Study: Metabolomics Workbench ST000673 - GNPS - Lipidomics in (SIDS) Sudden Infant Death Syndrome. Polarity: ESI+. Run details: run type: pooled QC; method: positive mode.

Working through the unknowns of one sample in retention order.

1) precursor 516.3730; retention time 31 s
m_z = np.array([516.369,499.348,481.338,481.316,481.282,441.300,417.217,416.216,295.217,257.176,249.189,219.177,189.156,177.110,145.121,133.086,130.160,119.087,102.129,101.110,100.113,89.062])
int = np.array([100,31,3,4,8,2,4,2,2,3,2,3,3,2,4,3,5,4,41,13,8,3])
Neutral losses: NH3 to 499.348. By mass alone: 130.160 C8H20N+, 119.087 C9H11+, 100.113 C6H14N+.

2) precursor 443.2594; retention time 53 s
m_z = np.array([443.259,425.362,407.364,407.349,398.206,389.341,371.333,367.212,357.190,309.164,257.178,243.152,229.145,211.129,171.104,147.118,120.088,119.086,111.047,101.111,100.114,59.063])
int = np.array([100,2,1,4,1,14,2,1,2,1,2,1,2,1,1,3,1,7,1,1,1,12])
By mass alone: 147.118 C11H15+, 119.086 C9H11+.

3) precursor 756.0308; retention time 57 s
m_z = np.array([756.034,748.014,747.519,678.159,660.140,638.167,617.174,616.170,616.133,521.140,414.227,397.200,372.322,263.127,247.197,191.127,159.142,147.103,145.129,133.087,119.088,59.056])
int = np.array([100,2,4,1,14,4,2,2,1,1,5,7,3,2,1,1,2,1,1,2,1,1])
By mass alone: 147.103 C7H15O3+, 133.087 C6H13O3+. Possible markers: 133.087 (polyethylene glycol unit).

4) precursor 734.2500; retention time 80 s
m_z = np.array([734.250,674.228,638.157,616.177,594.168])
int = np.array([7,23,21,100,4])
Ranked ion formulas (unconfirmed): C31H44NO19+ (95% of fragment height). Neutral losses: C2H4O2 to 674.228.

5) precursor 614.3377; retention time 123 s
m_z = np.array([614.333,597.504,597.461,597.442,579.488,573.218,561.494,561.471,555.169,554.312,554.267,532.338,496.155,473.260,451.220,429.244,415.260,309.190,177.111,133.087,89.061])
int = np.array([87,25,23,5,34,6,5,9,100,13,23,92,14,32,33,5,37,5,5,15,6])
By mass alone: 133.087 C6H13O3+, 89.061 C4H9O2+.

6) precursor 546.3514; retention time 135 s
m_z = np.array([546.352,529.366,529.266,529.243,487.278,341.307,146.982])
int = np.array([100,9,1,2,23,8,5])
Likely the lipid LPC 18:0 (C26H54NO7P, [M+Na]+). (p = 0.72).
Assigned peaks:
  m/z 146.982 C2H5NaO4P+
  m/z 341.307 C21H41O3+
  m/z 487.278 C23H45NaO7P+ loss of C3H9N
  m/z 546.352 C26H54NNaO7P+ (precursor)

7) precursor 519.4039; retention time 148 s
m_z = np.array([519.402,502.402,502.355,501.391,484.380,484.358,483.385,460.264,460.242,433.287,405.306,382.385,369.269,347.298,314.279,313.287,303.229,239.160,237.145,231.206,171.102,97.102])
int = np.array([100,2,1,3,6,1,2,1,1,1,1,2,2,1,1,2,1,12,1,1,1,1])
Neutral losses: 2 H2O to 483.385. By mass alone: 171.102 C9H15O3+, 97.102 C7H13+.

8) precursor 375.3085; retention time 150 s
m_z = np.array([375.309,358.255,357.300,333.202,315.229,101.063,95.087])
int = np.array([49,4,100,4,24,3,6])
Ranked ion formulas (unconfirmed): C21H43O5+ (35% of fragment height). The first would be C21H42O5 as [M+H]+.

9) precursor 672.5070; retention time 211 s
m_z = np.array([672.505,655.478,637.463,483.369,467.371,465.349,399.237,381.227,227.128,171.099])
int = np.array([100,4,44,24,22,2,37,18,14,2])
Ion formula C37H70NO9+; adduct and structure open. Class: Glycerolipids. (p = 0.98).
Assigned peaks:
  m/z 227.128 C12H19O4+
  m/z 399.237 C21H35O7+
  m/z 467.371 C28H51O5+
  m/z 483.369 C28H51O6+ loss of C9H19NO3
  m/z 655.478 C37H67O9+ loss of NH3
  m/z 672.505 C37H70NO9+ (precursor)

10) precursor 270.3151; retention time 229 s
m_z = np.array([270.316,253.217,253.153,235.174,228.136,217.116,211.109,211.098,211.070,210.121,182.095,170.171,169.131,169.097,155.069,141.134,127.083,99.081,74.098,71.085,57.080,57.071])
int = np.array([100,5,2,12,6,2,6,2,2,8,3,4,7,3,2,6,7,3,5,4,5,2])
Ion formula probably C18H40N+.

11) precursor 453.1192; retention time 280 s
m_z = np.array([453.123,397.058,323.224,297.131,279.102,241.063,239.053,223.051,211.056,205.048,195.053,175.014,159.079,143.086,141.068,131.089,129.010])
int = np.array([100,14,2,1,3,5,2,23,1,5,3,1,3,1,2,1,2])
Neutral losses: C4H8 to 397.058. By mass alone: 143.086 C11H11+.

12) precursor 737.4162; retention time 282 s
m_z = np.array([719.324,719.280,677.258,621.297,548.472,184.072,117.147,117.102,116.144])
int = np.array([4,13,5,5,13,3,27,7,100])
By mass alone: 117.102 C5H13N2O+, 116.144 C7H18N+.

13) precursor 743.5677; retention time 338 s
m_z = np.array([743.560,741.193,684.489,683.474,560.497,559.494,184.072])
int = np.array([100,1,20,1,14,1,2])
Ranked ion formulas (unconfirmed): C41H80N2O7P+ (83% of fragment height).

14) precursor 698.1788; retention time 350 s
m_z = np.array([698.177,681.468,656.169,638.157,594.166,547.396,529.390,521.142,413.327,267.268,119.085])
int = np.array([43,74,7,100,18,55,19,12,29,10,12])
Neutral losses: C2H4O2 to 638.157. By mass alone: 119.085 C9H11+.

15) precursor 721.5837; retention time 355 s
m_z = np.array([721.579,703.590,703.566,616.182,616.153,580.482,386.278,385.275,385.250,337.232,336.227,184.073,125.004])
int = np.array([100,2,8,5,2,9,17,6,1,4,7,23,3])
Ranked ion formulas (unconfirmed): C39H82N2O7P+ (66% of fragment height).
